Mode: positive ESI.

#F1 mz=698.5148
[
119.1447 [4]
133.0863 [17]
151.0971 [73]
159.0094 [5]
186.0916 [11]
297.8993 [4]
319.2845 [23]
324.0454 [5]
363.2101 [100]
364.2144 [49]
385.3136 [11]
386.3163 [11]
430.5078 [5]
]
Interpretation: Candidate ion formulas, none certain: C39H73NO7P+ 0.32. Observed at 2230 s.

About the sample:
Source given for the study: environmental samples
Sample: material: fracking fluid; method: amino acid targeted analysis
Study: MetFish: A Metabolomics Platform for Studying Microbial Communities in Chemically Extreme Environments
